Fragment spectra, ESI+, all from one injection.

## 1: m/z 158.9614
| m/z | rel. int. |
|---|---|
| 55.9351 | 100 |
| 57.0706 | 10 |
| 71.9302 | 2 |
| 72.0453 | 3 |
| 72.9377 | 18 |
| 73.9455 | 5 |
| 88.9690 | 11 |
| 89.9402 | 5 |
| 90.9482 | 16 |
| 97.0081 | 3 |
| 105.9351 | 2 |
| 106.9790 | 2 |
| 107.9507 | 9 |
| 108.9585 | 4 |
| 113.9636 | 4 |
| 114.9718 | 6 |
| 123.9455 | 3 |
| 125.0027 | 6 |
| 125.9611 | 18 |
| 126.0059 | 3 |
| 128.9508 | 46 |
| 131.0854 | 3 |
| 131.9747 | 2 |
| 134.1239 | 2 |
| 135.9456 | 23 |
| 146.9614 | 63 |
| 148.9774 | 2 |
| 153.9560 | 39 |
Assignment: Reads as inorganic or metal-containing ion. Confidence 0.80. It comes off at 1.5 min.

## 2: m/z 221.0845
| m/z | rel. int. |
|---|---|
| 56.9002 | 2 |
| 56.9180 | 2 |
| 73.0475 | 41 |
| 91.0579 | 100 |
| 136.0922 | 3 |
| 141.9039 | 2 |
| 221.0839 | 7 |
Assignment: Reads as metal adduct ion. This scan alone may not settle the call. Confidence 0.95. It comes off at 1.5 min.

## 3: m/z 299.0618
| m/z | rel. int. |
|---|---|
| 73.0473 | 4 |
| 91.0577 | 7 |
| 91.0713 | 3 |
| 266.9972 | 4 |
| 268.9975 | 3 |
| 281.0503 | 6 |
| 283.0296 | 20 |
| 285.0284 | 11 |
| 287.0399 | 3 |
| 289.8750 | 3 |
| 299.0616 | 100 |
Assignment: Reads as metal adduct ion. Confidence 0.52. It comes off at 1.5 min.

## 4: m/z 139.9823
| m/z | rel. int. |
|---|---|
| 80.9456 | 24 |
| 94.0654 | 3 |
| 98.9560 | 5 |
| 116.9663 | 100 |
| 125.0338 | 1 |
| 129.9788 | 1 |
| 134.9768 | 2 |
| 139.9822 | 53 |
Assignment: Reads as inorganic or metal-containing ion. Confidence 0.80. It comes off at 1.6 min.

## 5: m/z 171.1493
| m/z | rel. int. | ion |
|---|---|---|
| 50.9504 | 2 |  |
| 55.0548 | 8 | C4H7+ |
| 62.0369 | 2 |  |
| 68.0904 | 2 |  |
| 69.9807 | 2 |  |
| 72.0450 | 93 | C3H6NO+ (C6H13N lost) |
| 83.0861 | 21 | C6H11+ (C3H8N2O lost) |
| 89.0715 | 100 | C3H9N2O+ (C6H10 lost) |
| 100.1125 | 24 | C6H14N+ (C3H5NO lost) |
| 111.0302 | 2 |  |
| 122.8662 | 2 |  |
| 142.1463 | 5 |  |
| 148.9767 | 2 |  |
| 171.1493 | 84 | precursor |
Assignment: Ion C9H19N2O+, likely [M+H]+ of C9H18N2O; structure open. Confidence 0.89. It comes off at 1.6 min.
Structure candidates for C9H18N2O [M+H]+, most likely first: 3-Cyclohexyl-1,1-dimethylurea, CN(C)C(=O)NC1CCCCC1: 28% | none of these: 72%

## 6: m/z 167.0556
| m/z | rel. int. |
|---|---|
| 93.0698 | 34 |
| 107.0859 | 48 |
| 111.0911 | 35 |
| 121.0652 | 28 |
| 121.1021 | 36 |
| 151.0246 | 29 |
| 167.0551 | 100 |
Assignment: Reads as inorganic or metal-containing ion. This scan alone may not settle the call. Confidence 0.78. It comes off at 1.9 min.

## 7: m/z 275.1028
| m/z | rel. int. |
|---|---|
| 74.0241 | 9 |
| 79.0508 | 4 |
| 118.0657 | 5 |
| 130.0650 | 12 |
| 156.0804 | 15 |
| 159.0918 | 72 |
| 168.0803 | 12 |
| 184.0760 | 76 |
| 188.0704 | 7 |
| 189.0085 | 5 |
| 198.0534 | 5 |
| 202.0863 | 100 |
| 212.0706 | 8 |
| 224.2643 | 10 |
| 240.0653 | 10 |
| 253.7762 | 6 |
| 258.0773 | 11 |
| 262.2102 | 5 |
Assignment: Losses from the precursor: NH3 to 258.0773. Fragments with one fitting formula: 159.0918 C10H11N2+, 74.0241 C2H4NO2+. Possible markers: 159.0918 (tryptophan immonium). No formula scored well. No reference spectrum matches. It comes off at 1.9 min.

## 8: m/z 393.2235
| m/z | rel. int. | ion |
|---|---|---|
| 69.0343 | 2 |  |
| 69.0706 | 4 | C5H9+ |
| 69.9191 | 1 |  |
| 70.0658 | 3 |  |
| 72.0815 | 25 | C4H10N+ |
| 84.0816 | 2 |  |
| 85.0291 | 7 | C4H5O2+ |
| 86.0970 | 45 | C5H12N+ |
| 96.0448 | 2 |  |
| 100.1126 | 6 | C6H14N+ |
| 114.0917 | 65 | C6H12NO+ |
| 120.0814 | 2 |  |
| 128.1072 | 100 | C7H14NO+ |
| 132.1021 | 3 |  |
| 150.0917 | 4 |  |
| 156.0655 | 2 |  |
| 160.0969 | 5 | C7H14NO3+ |
| 164.1071 | 4 | C10H14NO+ |
| 198.1133 | 2 |  |
| 212.1284 | 2 |  |
| 216.1223 | 3 |  |
| 219.0402 | 6 |  |
| 219.0722 | 3 |  |
| 227.1761 | 6 | C12H23N2O2+ |
| 230.1387 | 7 | C11H20NO4+ |
| 231.1706 | 11 | C11H23N2O3+ |
| 273.1808 | 35 | C13H25N2O4+ |
| 309.1813 | 10 | C16H25N2O4+ (CH8O4 lost) |
Assignment: Ion C17H33N2O8+, likely [M+H]+ of C17H32N2O8; structure open. Confidence 0.87. It comes off at 2.0 min.

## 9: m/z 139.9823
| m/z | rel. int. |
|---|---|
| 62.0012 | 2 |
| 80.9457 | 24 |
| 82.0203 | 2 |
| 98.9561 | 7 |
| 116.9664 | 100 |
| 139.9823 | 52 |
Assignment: Reads as inorganic or metal-containing ion. Confidence 0.80. It comes off at 2.0 min.

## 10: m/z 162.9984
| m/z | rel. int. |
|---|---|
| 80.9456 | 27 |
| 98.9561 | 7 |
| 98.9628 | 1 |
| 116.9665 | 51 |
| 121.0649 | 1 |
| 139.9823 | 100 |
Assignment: Reads as inorganic or metal-containing ion. Confidence 0.80. It comes off at 2.1 min.

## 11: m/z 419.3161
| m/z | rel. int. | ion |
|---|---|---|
| 56.9103 | 4 |  |
| 57.0706 | 43 | C4H9+ |
| 70.0658 | 10 |  |
| 71.0862 | 100 | C5H11+ |
| 72.0814 | 5 |  |
| 85.1017 | 49 | C6H13+ |
| 115.8692 | 4 |  |
| 116.9294 | 4 |  |
| 149.0235 | 74 | C8H5O3+ |
| 172.0020 | 5 |  |
| 218.7810 | 29 |  |
| 268.0321 | 5 |  |
| 303.3273 | 6 |  |
| 374.0707 | 5 |  |
Assignment: Ion C26H43O4+, likely [M+H]+ of C26H42O4; structure open. Class: Benzene and substituted derivatives. Confidence 0.95. It comes off at 2.1 min.
Structure candidates for C26H42O4 [M+H]+, most likely first: Diisononyl phthalate, CC(C)CCCCCCOC(=O)c1ccccc1C(=O)OCCCCCCC(C)C: 30% | Bis(3,5,5-trimethylhexyl) phthalate, CC(CCOC(=O)c1ccccc1C(=O)OCCC(C)CC(C)(C)C)CC(C)(C)C: 5% | bis(2,4-dimethylheptyl) benzene-1,2-dicarboxylate, CCCC(C)CC(C)COC(=O)c1ccccc1C(=O)OCC(C)CC(C)CCC: 3% | none of these: 62%

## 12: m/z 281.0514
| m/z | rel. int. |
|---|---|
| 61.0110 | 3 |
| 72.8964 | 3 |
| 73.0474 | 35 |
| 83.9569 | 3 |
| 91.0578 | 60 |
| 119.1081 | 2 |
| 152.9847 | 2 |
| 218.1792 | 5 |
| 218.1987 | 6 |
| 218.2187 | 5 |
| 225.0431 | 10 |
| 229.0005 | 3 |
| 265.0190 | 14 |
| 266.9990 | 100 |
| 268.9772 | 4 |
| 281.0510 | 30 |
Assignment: Reads as siloxane background ion. Confidence 0.95. It comes off at 2.1 min.

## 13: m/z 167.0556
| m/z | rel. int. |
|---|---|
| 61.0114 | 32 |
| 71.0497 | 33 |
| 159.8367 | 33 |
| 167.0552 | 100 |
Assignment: Reads as inorganic or metal-containing ion. This scan alone may not settle the call. Confidence 0.70. It comes off at 2.2 min.

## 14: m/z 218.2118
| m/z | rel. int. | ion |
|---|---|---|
| 57.0706 | 5 | C4H9+ |
| 70.0657 | 7 | C4H8N+ |
| 71.0860 | 5 | C5H11+ |
| 88.0762 | 16 | C4H10NO+ |
| 89.9073 | 2 |  |
| 102.0915 | 3 | C5H12NO+ |
| 106.0864 | 8 | C4H12NO2+ |
| 109.0886 | 2 |  |
| 194.9437 | 12 |  |
| 200.2013 | 8 | C12H26NO+ (H2O lost) |
| 218.2117 | 100 | precursor |
Assignment: [M+H]+ of C12H27NO2; best candidate, uncertain: 2-[2-hydroxyethyl(octyl)amino]ethanol, CCCCCCCCN(CCO)CCO. Class: Organonitrogen compounds. Confidence 0.57. It comes off at 2.3 min.
Structure candidates, most likely first: 2-[2-hydroxyethyl(octyl)amino]ethanol, CCCCCCCCN(CCO)CCO as [M+H]+: 57% | Dodecanoic acid, CCCCCCCCCCCC(=O)O as [M+NH4]+: 7% | none of these: 36%

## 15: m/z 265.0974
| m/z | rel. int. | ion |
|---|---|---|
| 120.0809 | 1 |  |
| 137.0458 | 1 |  |
| 185.0708 | 1 | C11H9N2O+ (C5H4O lost) |
| 206.0840 | 20 | C14H10N2+• |
| 207.0918 | 5 | C14H11N2+ (C2H2O2 lost) |
| 218.9185 | 3 |  |
| 219.0921 | 3 | C15H11N2+ (CH2O2 lost) |
| 235.0863 | 2 |  |
| 237.2711 | 1 |  |
| 242.1581 | 1 |  |
| 247.0864 | 15 | C16H11N2O+ (H2O lost) |
| 247.1151 | 1 |  |
| 248.0927 | 1 |  |
| 265.0971 | 100 | precursor |
Assignment: [M+H]+ of C16H12N2O2, probably Perlolyrine, OCc1ccc(-c2nccc3c2[nH]c2ccccc23)o1. Confidence 0.72. It comes off at 2.4 min.
Structure candidates for C16H12N2O2 [M+H]+, most likely first: Perlolyrine, OCc1ccc(-c2nccc3c2[nH]c2ccccc23)o1: 72% | none of these: 28%

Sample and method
The study covers: Botrytis cinerea, Bacillus subtilis
Instrument: Q Exactive HF
Preparation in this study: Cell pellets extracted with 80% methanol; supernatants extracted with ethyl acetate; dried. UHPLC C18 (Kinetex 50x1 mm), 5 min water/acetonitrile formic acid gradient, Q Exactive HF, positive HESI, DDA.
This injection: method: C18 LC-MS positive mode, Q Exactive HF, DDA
Project: Botrytis-Bacillus - Interaction
